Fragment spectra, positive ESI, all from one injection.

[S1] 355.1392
203.1065	513	C13H15O2+
217.1225	439	C14H17O2+
231.1019	679	C14H15O3+
245.1172	537	C15H17O3+
259.0965	440	C15H15O4+
273.1125	791	C16H17O4+
291.1235	878	C16H19O5+
319.1185	686	C17H19O6+
320.1154	548
337.1300	999
Annotation: Likely formula C17H22O8 ([M+H]+, ion C17H23O8+). Elutes at 266 s.

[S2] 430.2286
87.0443	43	C4H7O2+
89.0598	43	C4H9O2+
103.0391	462	C4H7O3+
103.0755	79	C5H11O2+
117.0548	999	C5H9O3+ (piece *CCOCC(=O)OC)
147.0653	49	C6H11O4+
161.0812	117	C7H13O4+ (piece *CCOCCOCC(=O)OC)
377.1230	41
395.1337	64
430.2249	83	precursor
Annotation: Likely COC(=O)COCCOCCOCCOCCOCCOCCOCC(=O)O (C17H32O11, [M+NH4]+). Class: Carboxylic acids and derivatives. Elutes at 267 s.
Chance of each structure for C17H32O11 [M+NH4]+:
- 0.72 COC(=O)COCCOCCOCCOCCOCCOCCOCC(=O)O
- 0.28 none of these

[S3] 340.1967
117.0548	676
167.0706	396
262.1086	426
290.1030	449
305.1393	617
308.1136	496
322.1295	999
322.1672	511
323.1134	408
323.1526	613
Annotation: Tentative composition C14H30NO8+. A better scan would help confirm this. Much of the strong signal is not assigned to this ion. Elutes at 265 s.

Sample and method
Source given for the study: environmental samples
Mass spectrometer: Q Exactive
Sample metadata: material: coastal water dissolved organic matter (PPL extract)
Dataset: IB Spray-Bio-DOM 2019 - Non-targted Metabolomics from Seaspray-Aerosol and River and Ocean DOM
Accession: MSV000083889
